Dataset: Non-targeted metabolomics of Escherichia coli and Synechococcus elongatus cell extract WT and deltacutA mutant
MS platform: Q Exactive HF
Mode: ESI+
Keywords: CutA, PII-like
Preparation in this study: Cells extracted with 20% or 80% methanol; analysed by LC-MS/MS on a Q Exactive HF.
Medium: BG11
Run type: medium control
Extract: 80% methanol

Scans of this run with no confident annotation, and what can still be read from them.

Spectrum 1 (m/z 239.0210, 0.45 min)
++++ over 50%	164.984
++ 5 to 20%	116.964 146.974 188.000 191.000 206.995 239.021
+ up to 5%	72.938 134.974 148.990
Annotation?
Probably not a sample metabolite as such: iron adduct ion, FeC6H15O6+.

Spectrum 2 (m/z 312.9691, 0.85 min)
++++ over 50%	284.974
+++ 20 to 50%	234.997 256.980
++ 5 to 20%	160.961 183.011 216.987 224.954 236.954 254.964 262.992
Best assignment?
Reads as inorganic or metal-containing ion.

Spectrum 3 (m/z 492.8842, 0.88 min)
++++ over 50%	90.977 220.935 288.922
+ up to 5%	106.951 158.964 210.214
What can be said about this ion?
Reads as inorganic or metal-containing ion.

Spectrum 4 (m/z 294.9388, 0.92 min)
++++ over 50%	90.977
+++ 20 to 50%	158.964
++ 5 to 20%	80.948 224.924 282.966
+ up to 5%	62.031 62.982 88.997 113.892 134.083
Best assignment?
Reads as inorganic or metal-containing ion.

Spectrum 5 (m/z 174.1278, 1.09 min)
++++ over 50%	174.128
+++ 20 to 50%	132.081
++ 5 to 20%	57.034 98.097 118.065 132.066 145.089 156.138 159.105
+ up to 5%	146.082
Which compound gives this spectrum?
[M+H]+ of C12H15N; probably 2,2,4-Trimethyl-1,2-dihydroquinoline, CC1=CC(C)(C)Nc2ccccc21 or a near isomer.
Fragment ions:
  98.097 = C6H12N+ (loss of C6H4)
  118.065 = C8H8N+ (loss of C4H8)
  132.081 = C9H10N+ (loss of C3H6)
  145.089 = C10H11N+•
  159.105 = C11H13N+•
  174.128 = C12H16N+ (precursor)
Structure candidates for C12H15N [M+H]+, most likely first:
  2,2,4-Trimethyl-1,2-dihydroquinoline, CC1=CC(C)(C)Nc2ccccc21, p=0.36
  not listed, p=0.64

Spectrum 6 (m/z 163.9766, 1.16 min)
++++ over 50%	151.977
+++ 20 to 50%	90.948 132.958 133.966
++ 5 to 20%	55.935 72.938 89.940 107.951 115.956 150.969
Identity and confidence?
Reads as inorganic or metal-containing ion.

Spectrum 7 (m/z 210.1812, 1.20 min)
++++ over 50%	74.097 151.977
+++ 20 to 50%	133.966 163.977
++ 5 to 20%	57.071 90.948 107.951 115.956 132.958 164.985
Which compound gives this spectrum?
Fragments with one fitting formula: 74.097 C4H12N+.

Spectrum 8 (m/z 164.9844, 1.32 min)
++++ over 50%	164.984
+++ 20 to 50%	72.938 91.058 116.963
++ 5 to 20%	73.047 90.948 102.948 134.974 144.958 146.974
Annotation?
Reads as inorganic or metal-containing ion.

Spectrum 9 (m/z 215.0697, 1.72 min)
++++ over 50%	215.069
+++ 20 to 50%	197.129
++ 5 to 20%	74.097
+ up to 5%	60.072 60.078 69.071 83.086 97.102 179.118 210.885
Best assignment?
Fragments with one fitting formula: 74.097 C4H12N+, 69.071 C5H9+.

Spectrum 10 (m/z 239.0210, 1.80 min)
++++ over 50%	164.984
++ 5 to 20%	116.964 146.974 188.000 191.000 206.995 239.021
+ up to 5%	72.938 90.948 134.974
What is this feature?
Probably not a sample metabolite as such: iron adduct ion, FeC6H15O6+.

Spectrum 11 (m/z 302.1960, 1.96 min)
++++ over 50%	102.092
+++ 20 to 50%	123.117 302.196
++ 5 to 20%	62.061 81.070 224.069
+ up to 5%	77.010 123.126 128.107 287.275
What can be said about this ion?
[M+H]+ of C15H27NO5; best candidate, uncertain: CC1(C)CC(OC(=O)CCC(=O)O)CC(C)(C)N1CCO.
Fragment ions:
  62.061 = C2H8NO+
  81.070 = C6H9+
  102.092 = C5H12NO+
  123.117 = C9H15+ (loss of C6H13NO5)
  302.196 = C15H28NO5+ (precursor)
Structure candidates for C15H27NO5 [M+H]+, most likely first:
  CC1(C)CC(OC(=O)CCC(=O)O)CC(C)(C)N1CCO, p=0.64
  CC1(C)CC(O)CC(C)(C)N1CCOC(=O)CCC(=O)O, p=0.05
  CCON1C(C)(C)CC(OC(=O)CCC(=O)O)CC1(C)C, p=0.04
  CC(O)N1C(C)(C)CC(OC(=O)CCC(=O)O)CC1(C)C, p=0.03
  not listed, p=0.24

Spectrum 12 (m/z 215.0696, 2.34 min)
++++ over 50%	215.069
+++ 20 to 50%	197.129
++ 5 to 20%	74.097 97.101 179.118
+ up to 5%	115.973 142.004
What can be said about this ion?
Fragments with one fitting formula: 74.097 C4H12N+.

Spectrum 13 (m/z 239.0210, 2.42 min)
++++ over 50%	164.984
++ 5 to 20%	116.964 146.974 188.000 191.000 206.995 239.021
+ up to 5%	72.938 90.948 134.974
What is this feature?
Probably not a sample metabolite as such: iron adduct ion, FeC6H15O6+.

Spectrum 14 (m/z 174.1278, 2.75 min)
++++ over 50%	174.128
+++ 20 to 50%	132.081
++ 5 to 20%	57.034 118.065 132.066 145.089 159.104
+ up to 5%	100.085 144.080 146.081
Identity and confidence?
Likely 2,2,4-Trimethyl-1,2-dihydroquinoline, CC1=CC(C)(C)Nc2ccccc21 (C12H15N, [M+H]+).
Fragment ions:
  118.065 = C8H8N+ (loss of C4H8)
  132.081 = C9H10N+ (loss of C3H6)
  144.080 = C10H10N+ (loss of C2H6)
  145.089 = C10H11N+•
  159.104 = C11H13N+•
  174.128 = C12H16N+ (precursor)
Structure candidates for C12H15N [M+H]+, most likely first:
  2,2,4-Trimethyl-1,2-dihydroquinoline, CC1=CC(C)(C)Nc2ccccc21, p=0.81
  not listed, p=0.19

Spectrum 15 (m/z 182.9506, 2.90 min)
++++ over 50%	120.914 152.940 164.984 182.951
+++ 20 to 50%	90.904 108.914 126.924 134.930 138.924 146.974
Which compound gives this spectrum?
Reads as inorganic or metal-containing ion.

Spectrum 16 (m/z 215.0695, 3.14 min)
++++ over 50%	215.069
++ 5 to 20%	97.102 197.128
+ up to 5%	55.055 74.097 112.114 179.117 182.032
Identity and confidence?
Fragments with one fitting formula: 74.097 C4H12N+, 55.055 C4H7+.

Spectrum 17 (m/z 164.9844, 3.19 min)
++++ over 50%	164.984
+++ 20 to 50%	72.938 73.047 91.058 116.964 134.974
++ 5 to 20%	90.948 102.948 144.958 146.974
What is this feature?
Reads as inorganic or metal-containing ion.

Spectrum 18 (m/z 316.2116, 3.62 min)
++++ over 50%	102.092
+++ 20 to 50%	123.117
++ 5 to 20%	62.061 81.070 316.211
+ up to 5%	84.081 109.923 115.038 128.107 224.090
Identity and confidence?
Likely formula C16H29NO5 ([M+H]+, ion C16H30NO5+). Class: Fatty Acyls.
Fragment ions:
  62.061 = C2H8NO+
  81.070 = C6H9+
  84.081 = C5H10N+
  102.092 = C5H12NO+
  123.117 = C9H15+ (loss of C7H15NO5)
  316.211 = C16H30NO5+ (precursor)
Structure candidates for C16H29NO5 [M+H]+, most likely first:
  COC(=O)CCC(=O)OCCN1C(C)(C)CC(O)CC1(C)C, p=0.11
  CC1(C)CC(OC(=O)CCCC(=O)O)CC(C)(C)N1CCO (in silico), p=0.03
  COC(=O)CCC(=O)OC1CC(C)(C)N(CCO)C(C)(C)C1 (in silico), p=0.03
  not listed, p=0.83

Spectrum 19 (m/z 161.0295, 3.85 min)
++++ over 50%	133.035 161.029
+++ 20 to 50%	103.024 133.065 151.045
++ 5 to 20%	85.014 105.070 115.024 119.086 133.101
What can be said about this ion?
Neutral losses: CO to 133.035.

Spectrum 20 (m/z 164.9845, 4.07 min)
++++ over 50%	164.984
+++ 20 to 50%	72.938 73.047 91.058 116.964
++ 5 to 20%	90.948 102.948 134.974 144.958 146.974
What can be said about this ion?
Reads as inorganic or metal-containing ion.

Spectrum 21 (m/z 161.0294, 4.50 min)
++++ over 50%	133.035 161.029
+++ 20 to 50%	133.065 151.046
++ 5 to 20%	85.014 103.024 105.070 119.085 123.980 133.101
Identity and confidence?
Neutral losses: CO to 133.035.

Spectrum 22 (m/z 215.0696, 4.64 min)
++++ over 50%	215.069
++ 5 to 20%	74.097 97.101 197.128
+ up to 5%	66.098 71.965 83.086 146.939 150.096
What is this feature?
Fragments with one fitting formula: 74.097 C4H12N+.

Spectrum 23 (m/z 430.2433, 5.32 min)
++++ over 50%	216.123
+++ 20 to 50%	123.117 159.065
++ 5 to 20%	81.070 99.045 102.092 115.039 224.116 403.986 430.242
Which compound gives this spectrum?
Likely COC(=O)CCC(=O)OCCN1C(C)(C)CC(OC(=O)CCC(=O)OC)CC1(C)C (C21H35NO8, [M+H]+). Class: Carboxylic acids and derivatives.
Fragment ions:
  81.070 = C6H9+
  99.045 = C5H7O2+
  102.092 = C5H12NO+
  115.039 = C5H7O3+ (*C(=O)CCC(=O)OC)
  123.117 = C9H15+
  159.065 = C7H11O4+ (*CCOC(=O)CCC(=O)OC)
  216.123 = C10H18NO4+
  430.242 = C21H36NO8+ (precursor)
Structure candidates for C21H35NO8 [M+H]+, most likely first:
  COC(=O)CCC(=O)OCCN1C(C)(C)CC(OC(=O)CCC(=O)OC)CC1(C)C, p=0.77
  not listed, p=0.23

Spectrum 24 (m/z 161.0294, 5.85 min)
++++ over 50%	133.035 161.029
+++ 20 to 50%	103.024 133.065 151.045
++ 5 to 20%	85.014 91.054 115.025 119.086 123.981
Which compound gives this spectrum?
Neutral losses: CO to 133.035.

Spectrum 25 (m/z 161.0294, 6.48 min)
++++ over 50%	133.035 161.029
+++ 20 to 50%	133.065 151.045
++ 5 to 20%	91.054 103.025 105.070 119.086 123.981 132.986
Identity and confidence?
Neutral losses: CO to 133.035.

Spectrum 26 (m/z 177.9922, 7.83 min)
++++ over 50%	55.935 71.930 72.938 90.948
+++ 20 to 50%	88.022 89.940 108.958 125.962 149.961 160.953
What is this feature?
Reads as inorganic or metal-containing ion.

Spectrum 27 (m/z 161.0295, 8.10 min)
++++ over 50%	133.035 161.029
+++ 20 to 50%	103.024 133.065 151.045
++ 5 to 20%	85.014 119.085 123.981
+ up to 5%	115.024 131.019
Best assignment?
Neutral losses: CO to 133.035.

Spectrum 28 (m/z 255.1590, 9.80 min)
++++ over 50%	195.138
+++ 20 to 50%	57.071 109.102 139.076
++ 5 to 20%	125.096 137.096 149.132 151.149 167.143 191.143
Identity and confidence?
Likely formula C14H22O4 ([M+H]+, ion C14H23O4+).
Fragment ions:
  57.071 = C4H9+ (loss of C10H14O4)
  109.102 = C8H13+ (loss of C6H10O4)
  125.096 = C8H13O+ (loss of C6H10O3)
  137.096 = C9H13O+ (loss of C5H10O3)
  139.076 = C8H11O2+ (loss of C6H12O2)
  149.132 = C11H17+ (loss of C3H6O4)
  151.149 = C11H19+ (loss of C3H4O4)
  167.143 = C11H19O+ (loss of C3H4O3)
  191.143 = C13H19O+ (loss of CH2O2 + H2O)
  195.138 = C12H19O2+ (loss of C2H4O2)

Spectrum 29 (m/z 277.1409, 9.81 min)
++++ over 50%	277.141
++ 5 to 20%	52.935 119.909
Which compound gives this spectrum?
Composition C14H22NaO4+; not identified further. Another ion of the same compound would help confirm this.

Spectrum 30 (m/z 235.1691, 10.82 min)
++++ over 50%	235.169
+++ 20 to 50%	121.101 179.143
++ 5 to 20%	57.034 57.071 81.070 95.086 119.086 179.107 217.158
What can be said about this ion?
Likely formula C15H22O2 ([M+H]+, ion C15H23O2+).
Fragment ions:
  57.034 = C3H5O+ (loss of C12H18O)
  57.071 = C4H9+ (loss of C11H14O2)
  81.070 = C6H9+ (loss of C9H14O2)
  95.086 = C7H11+ (loss of C8H12O2)
  119.086 = C9H11+ (loss of C6H12O2)
  121.101 = C9H13+ (loss of C6H10O2)
  179.107 = C11H15O2+ (loss of C4H8)
  179.143 = C12H19O+ (loss of C3H4O)
  235.169 = C15H23O2+ (precursor)

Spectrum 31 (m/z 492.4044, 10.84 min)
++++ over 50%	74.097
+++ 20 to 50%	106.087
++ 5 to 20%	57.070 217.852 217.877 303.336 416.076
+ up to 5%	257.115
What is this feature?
Candidate ion formulas, none certain: C30H54NO4+ (score 0.81, explains 59%). If right, neutral C30H53NO4, [M+H]+. If C30H54NO4+: fragments: 106.087 C4H12NO2+, 74.097 C4H12N+, 57.070 C4H9+.

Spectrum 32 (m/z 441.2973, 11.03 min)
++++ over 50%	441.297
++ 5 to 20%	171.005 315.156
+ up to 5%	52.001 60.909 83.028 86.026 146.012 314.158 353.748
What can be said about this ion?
Composition C26H42NaO4+; not identified further. Another ion of the same compound would help confirm this.

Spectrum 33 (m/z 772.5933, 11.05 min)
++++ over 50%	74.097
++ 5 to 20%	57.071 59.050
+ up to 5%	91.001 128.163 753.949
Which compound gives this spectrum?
Fragments with one fitting formula: 74.097 C4H12N+, 59.050 C3H7O+.

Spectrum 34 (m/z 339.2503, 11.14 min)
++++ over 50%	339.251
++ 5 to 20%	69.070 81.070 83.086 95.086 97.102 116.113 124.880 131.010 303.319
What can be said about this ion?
Tentatively 9,10-Dihydroxystearic acid, CCCCCCCCC(O)C(O)CCCCCCCC(=O)O or a related isomer (C18H36O4, [M+Na]+).
Fragment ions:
  69.070 = C5H9+
  81.070 = C6H9+
  83.086 = C6H11+
  95.086 = C7H11+
  97.102 = C7H13+
  339.251 = C18H36NaO4+ (precursor)
Structure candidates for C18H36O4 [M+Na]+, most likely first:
  9,10-Dihydroxystearic acid, CCCCCCCCC(O)C(O)CCCCCCCC(=O)O, p=0.50
  not listed, p=0.50
